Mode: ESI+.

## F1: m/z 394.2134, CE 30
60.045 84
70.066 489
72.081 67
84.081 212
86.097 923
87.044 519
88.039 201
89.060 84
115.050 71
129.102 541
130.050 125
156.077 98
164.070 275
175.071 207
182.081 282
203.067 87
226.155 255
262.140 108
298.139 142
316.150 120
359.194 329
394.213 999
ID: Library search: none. No formula scored well. Small ions: 156.077 C6H10N3O2+, 130.050 C5H8NO3+, 129.102 C6H13N2O+, 115.050 C4H7N2O2+, 89.060 C4H9O2+, 88.039 C3H6NO2+, 87.044 C4H7O2+, 86.097 C5H12N+, 84.081 C5H10N+, 72.081 C4H10N+, 70.066 C4H8N+, 60.045 C2H6NO+. Often a marker: 86.097 (leucine or isoleucine immonium), 84.081 (lysine or pipecolate immonium), 70.066 (proline immonium); isomers are possible. Eluted at 5.9 min.

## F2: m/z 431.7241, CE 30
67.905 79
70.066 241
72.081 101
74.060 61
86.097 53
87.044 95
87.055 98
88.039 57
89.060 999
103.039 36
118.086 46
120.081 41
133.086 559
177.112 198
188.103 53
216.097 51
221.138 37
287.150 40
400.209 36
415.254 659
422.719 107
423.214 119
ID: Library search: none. No formula scored well. Small ions: 133.086 C6H13O3+, 89.060 C4H9O2+, 88.039 C3H6NO2+, 87.055 C3H7N2O+, 87.044 C4H7O2+, 86.097 C5H12N+, 74.060 C3H8NO+, 72.081 C4H10N+, 70.066 C4H8N+. Often a marker: 133.086 (polyethylene glycol unit), 89.060 (polyethylene glycol unit), 70.066 (proline immonium); isomers are possible. The spectrum may be mixed. Eluted at 5.9 min.

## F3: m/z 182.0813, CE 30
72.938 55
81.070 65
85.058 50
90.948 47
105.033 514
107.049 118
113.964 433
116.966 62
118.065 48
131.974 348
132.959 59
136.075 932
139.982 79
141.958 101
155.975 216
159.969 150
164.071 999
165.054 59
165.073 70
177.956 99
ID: Likely formula C9H11NO3 ([M+H]+, ion C9H12NO3+). Eluted at 5.9 min.
Peak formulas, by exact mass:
- m/z 81.070 C6H9+
- m/z 105.033 C7H5O+ (loss of C2H7NO2)
- m/z 107.049 C7H7O+ (loss of C2H5NO2)
- m/z 118.065 C8H8N+ (loss of CH2O2 + H2O)
- m/z 136.075 C8H10NO+ (loss of CH2O2)
- m/z 164.071 C9H10NO2+ (loss of H2O)
- m/z 165.054 C9H9O3+ (loss of NH3)

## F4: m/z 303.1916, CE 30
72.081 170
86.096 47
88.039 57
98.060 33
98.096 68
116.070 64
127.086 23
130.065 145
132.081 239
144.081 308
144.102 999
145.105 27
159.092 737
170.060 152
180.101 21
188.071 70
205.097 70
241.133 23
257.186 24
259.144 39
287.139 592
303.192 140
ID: Likely formula C14H26N2O5 ([M+H]+, ion C14H27N2O5+). This scan alone may not settle the call. Eluted at 6.0 min.
Peak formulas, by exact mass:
- m/z 72.081 C4H10N+
- m/z 86.096 C5H12N+
- m/z 88.039 C3H6NO2+
- m/z 98.096 C6H12N+
- m/z 116.070 C5H10NO2+
- m/z 130.065 C9H8N+
- m/z 132.081 C9H10N+
- m/z 144.081 C10H10N+
- m/z 144.102 C7H14NO2+
- m/z 159.092 C10H11N2+
- m/z 205.097 C11H13N2O2+ (loss of C3H14O3)
- m/z 303.192 precursor

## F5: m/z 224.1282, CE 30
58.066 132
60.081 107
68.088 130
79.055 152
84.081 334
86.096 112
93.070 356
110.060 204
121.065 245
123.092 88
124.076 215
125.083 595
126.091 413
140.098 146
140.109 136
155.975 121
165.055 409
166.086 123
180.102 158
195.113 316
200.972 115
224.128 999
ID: Ion formula probably C12H18NO3+. The spectrum may be mixed. Eluted at 6.1 min.
Peak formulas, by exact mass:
- m/z 58.066 C3H8N+
- m/z 60.081 C3H10N+
- m/z 79.055 C6H7+
- m/z 84.081 C5H10N+
- m/z 86.096 C5H12N+
- m/z 93.070 C7H9+
- m/z 110.060 C6H8NO+
- m/z 121.065 C8H9O+
- m/z 124.076 C7H10NO+
- m/z 126.091 C7H12NO+ (loss of C5H6O2)
- m/z 165.055 C9H9O3+ (loss of C3H9N)
- m/z 166.086 C9H12NO2+ (loss of C3H6O)
- m/z 180.102 C10H14NO2+ (loss of C2H4O)
- m/z 224.128 precursor

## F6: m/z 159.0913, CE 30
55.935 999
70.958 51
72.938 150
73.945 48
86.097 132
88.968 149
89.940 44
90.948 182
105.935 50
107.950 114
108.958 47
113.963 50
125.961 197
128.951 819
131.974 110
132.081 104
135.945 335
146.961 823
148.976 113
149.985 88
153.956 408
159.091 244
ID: Likely inorganic or metal-containing ion. The spectrum may be mixed. Eluted at 6.2 min.

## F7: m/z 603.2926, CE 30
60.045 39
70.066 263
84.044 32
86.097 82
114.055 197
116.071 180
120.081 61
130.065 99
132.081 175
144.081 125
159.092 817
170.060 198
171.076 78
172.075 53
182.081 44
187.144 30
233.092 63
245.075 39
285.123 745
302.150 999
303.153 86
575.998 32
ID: Tentatively trp-pro, NC(Cc1c[nH]c2ccccc12)C(=O)N1CCCC1C(=O)O or a related isomer (C16H19N3O3, [2M+H]+). Another ion of the same compound would help confirm this. Eluted at 6.2 min.
Peak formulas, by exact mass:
- m/z 70.066 C4H8N+
- m/z 86.097 C5H12N+
- m/z 114.055 C5H8NO2+
- m/z 116.071 C5H10NO2+
- m/z 120.081 C8H10N+
- m/z 130.065 C9H8N+
- m/z 132.081 C9H10N+
- m/z 144.081 C10H10N+
- m/z 159.092 C10H11N2+
- m/z 170.060 C11H8NO+
- m/z 171.076 C7H11N2O3+
- m/z 172.075 C11H10NO+
- m/z 182.081 C9H12NO3+
- m/z 233.092 C12H13N2O3+
- m/z 285.123 C16H17N2O3+
- m/z 302.150 C16H20N3O3+

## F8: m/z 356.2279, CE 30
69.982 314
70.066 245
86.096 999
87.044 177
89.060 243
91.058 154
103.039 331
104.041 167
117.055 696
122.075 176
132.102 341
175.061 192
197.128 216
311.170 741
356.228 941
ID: Ion formula C15H34NO8+; adduct and structure open. This scan alone may not settle the call. Eluted at 6.2 min.
Peak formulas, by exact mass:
- m/z 87.044 C4H7O2+
- m/z 89.060 C4H9O2+
- m/z 103.039 C4H7O3+
- m/z 117.055 C5H9O3+
- m/z 175.061 C7H11O5+
- m/z 311.170 C13H27O8+ (loss of C2H7N)
- m/z 356.228 precursor

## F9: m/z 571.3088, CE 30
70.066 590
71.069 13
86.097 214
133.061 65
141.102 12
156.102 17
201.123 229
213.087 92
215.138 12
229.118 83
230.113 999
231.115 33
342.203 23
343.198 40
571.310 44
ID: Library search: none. No formula scored well. Small ions: 86.097 C5H12N+, 70.066 C4H8N+. Often a marker: 86.097 (leucine or isoleucine immonium), 70.066 (proline immonium); isomers are possible. Eluted at 6.3 min.

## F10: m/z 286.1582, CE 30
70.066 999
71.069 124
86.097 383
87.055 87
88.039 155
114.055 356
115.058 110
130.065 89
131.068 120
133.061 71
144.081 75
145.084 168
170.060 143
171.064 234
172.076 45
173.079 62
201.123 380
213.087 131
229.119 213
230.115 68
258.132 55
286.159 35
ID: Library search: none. No formula scored well. Small ions: 144.081 C10H10N+, 130.065 C9H8N+, 114.055 C5H8NO2+, 88.039 C3H6NO2+, 87.055 C3H7N2O+, 86.097 C5H12N+, 70.066 C4H8N+. Often a marker: 86.097 (leucine or isoleucine immonium), 70.066 (proline immonium); isomers are possible. Eluted at 6.3 min.

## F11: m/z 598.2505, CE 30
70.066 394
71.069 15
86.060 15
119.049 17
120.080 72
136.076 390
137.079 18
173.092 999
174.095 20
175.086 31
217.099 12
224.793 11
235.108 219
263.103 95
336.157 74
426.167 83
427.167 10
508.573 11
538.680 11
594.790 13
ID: Ion formula probably C29H36N5O9+. Eluted at 6.3 min.
Peak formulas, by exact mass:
- m/z 70.066 C4H8N+
- m/z 120.080 C8H10N+
- m/z 136.076 C8H10NO+
- m/z 173.092 C7H13N2O3+
- m/z 235.108 C12H15N2O3+
- m/z 263.103 C13H15N2O4+
- m/z 426.167 C22H24N3O6+

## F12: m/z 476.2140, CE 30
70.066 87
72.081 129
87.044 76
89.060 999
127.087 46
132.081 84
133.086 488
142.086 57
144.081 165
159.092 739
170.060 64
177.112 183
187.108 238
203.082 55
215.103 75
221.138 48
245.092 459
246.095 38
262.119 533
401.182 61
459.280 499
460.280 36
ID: Ion formula probably C22H30N5O7+. The spectrum may be mixed. Eluted at 6.3 min.
Peak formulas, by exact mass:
- m/z 70.066 C4H8N+
- m/z 72.081 C4H10N+
- m/z 87.044 C4H7O2+
- m/z 89.060 C4H9O2+
- m/z 127.087 C6H11N2O+
- m/z 132.081 C9H10N+
- m/z 133.086 C6H13O3+
- m/z 142.086 C7H12NO2+
- m/z 144.081 C10H10N+
- m/z 159.092 C10H11N2+
- m/z 170.060 C11H8NO+
- m/z 177.112 C8H17O4+
- m/z 187.108 C8H15N2O3+
- m/z 203.082 C11H11N2O2+
- m/z 215.103 C9H15N2O4+
- m/z 221.138 C10H21O5+
- m/z 245.092 C13H13N2O3+
- m/z 262.119 C13H16N3O3+
- m/z 401.182 C20H25N4O5+ (loss of C2H5NO2)

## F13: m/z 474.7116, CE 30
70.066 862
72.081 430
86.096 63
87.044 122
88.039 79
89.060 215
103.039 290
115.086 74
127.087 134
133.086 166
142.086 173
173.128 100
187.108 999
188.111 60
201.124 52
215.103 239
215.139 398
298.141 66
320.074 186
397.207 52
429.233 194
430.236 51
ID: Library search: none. No formula scored well. Small ions: 173.128 C8H17N2O2+, 142.086 C7H12NO2+, 133.086 C6H13O3+, 127.087 C6H11N2O+, 115.086 C5H11N2O+, 103.039 C4H7O3+, 89.060 C4H9O2+, 88.039 C3H6NO2+, 87.044 C4H7O2+, 86.096 C5H12N+, 72.081 C4H10N+, 70.066 C4H8N+. Often a marker: 133.086 (polyethylene glycol unit), 89.060 (polyethylene glycol unit), 70.066 (proline immonium); isomers are possible. The spectrum may be mixed. Eluted at 6.3 min.

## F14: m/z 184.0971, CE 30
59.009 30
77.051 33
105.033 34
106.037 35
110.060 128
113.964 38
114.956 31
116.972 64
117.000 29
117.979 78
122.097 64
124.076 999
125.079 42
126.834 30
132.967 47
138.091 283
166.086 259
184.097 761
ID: Likely formula C9H13NO3 ([M+H]+, ion C9H14NO3+). Eluted at 6.3 min.
Candidates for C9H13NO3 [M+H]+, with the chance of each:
- 7% CC1(C)OC(=O)C2C(=O)NCCC21
- 4% O=C(O)CC12CCCN1C(=O)CC2 (in silico)
- 89% none of these
Peak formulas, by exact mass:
- m/z 110.060 C6H8NO+ (loss of C3H6O2)
- m/z 122.097 C8H12N+ (loss of CH2O3)
- m/z 124.076 C7H10NO+ (loss of C2H4O2)
- m/z 138.091 C8H12NO+ (loss of CH2O2)
- m/z 166.086 C9H12NO2+ (loss of H2O)
- m/z 184.097 precursor

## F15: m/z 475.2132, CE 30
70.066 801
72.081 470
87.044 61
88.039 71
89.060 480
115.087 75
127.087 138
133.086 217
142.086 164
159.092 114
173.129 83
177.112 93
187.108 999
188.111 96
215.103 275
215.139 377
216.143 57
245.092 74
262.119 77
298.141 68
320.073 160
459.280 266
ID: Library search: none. No formula scored well. Small ions: 173.129 C8H17N2O2+, 159.092 C10H11N2+, 142.086 C7H12NO2+, 133.086 C6H13O3+, 127.087 C6H11N2O+, 115.087 C5H11N2O+, 89.060 C4H9O2+, 88.039 C3H6NO2+, 87.044 C4H7O2+, 72.081 C4H10N+, 70.066 C4H8N+. Often a marker: 133.086 (polyethylene glycol unit), 89.060 (polyethylene glycol unit), 70.066 (proline immonium); isomers are possible. The spectrum may be mixed. Eluted at 6.3 min.

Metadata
Instrument: Thermo Scientific Q Exactive Plus
Accession: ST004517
